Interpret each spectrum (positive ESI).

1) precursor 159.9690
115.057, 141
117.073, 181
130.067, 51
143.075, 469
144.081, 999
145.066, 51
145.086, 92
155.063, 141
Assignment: Unknown. RT 1.2 min.

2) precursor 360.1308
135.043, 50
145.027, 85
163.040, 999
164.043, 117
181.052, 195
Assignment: Unassigned. RT 1.9 min.

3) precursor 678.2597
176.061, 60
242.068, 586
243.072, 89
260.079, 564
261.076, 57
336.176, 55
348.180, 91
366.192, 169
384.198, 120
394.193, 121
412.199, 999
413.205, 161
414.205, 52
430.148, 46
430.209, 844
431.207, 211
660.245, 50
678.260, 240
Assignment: Candidate ion formulas, none certain: C36H40NO12+ 0.61. Top candidate: [M+H]+ of C36H39NO12. If C36H40NO12+: fragments: 660.245 C36H38NO11+, 431.207 C31H27O2+, 430.209 C20H32NO9+, 412.199 C20H30NO8+, 384.198 C26H26NO2+, 336.176 C25H22N+, 260.079 C10H14NO7+, 242.068 C10H12NO6+. RT 3.4 min.

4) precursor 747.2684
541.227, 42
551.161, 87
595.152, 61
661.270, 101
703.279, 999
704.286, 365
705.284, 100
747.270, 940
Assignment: Losses from the precursor: CO2 to 703.279, C3H2O3 to 661.270. RT 4.4 min.

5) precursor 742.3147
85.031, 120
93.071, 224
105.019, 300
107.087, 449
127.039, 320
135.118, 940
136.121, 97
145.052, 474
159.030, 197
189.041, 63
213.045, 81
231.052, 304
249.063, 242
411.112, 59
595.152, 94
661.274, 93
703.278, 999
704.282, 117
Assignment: Best ion formula, uncertain: C31H52NO19+. Likely class: Prenol lipids. Estimated probability 0.62. RT 4.4 min.
Assigned peaks: 661.274: C30H45O16+ (CH7NO3 lost); 249.063: C9H13O8+; 231.052: C9H11O7+; 189.041: C7H9O6+; 159.030: C6H7O5+; 135.118: C10H15+; 127.039: C6H7O3+; 107.087: C8H11+; 105.019: C3H5O4+; 93.071: C7H9+

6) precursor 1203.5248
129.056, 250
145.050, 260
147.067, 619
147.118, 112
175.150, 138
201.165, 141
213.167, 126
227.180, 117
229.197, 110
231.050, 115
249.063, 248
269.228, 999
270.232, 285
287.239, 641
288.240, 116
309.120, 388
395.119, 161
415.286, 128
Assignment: By mass alone: 147.118 C11H15+. RT 4.5 min.

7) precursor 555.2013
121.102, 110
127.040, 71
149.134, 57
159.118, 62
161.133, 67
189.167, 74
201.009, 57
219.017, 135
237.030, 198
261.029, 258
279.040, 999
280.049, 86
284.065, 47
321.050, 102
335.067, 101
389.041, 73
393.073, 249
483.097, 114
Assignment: By mass alone: 161.133 C12H17+, 159.118 C12H15+, 149.134 C11H17+, 121.102 C9H13+. RT 4.6 min.

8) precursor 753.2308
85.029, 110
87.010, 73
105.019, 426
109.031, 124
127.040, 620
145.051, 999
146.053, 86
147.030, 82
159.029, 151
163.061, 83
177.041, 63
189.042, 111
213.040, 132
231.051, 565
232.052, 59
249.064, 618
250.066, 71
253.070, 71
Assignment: Ion C27H45O24+, likely [M+H]+ of C27H44O24; structure open. Estimated probability 0.85. RT 4.6 min.
Assigned peaks: 249.064: C9H13O8+; 231.051: C9H11O7+; 213.040: C9H9O6+; 189.042: C7H9O6+; 177.041: C6H9O6+; 163.061: C6H11O5+; 159.029: C6H7O5+; 147.030: C5H7O5+; 145.051: C6H9O4+; 127.040: C6H7O3+; 105.019: C3H5O4+; 85.029: C4H5O2+

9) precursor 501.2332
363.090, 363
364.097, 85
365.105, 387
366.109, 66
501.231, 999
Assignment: Ion C22H38NaO11+, likely [M+Na]+ of C22H38O11; structure open. RT 4.6 min.

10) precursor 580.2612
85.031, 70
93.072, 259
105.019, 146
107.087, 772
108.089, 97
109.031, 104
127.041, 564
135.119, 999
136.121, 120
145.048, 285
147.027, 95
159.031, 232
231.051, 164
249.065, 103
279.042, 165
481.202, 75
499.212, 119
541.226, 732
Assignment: Ion C25H42NO14+, likely [M+NH4]+ of C25H38O14; structure open. Another ion of the same compound would help confirm this. Estimated probability 0.72. RT 4.7 min.
Assigned peaks: 499.212: C23H33NO11+•; 249.065: C12H11NO5+•; 231.051: C9H11O7+; 159.031: C6H7O5+; 135.119: C10H15+; 127.041: C6H7O3+; 107.087: C8H11+; 105.019: C3H5O4+

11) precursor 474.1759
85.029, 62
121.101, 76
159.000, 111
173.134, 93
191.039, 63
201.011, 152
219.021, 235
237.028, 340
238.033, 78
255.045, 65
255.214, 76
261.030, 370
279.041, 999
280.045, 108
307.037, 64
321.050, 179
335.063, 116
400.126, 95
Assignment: By mass alone: 173.134 C13H17+, 85.029 C4H5O2+. RT 4.9 min.

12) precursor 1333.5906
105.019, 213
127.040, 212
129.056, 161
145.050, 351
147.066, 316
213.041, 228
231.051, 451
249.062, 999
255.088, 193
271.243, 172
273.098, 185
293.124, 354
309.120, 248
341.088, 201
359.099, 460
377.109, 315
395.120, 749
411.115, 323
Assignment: By mass alone: 127.040 C6H7O3+, 105.019 C3H5O4+. RT 5.0 min.

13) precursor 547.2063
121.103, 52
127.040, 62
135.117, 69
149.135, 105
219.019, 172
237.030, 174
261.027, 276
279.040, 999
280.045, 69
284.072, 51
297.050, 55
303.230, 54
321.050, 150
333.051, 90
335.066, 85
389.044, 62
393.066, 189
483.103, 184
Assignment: By mass alone: 149.135 C11H17+, 127.040 C6H7O3+, 121.103 C9H13+. RT 5.0 min.

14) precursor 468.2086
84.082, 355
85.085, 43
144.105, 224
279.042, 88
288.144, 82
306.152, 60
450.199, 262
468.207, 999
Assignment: Losses from the precursor: H2O to 450.199, C6H12O6 to 288.144. By mass alone: 84.082 C5H10N+. Commonly read as 84.082 (lysine or pipecolate immonium), though other structures fit. RT 5.2 min.

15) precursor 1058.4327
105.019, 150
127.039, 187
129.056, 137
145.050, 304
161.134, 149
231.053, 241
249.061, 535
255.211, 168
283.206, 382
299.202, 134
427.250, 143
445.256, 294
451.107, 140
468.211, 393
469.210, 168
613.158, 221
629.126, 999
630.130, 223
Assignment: By mass alone: 161.134 C12H17+, 105.019 C3H5O4+. RT 5.2 min.

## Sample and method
Source given for the study: food metagenome
MS platform: maXis
Material: food
Method: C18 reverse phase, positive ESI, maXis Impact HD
Extract: ethanol-water
Study: GFOP - Food - Plate1-26;28
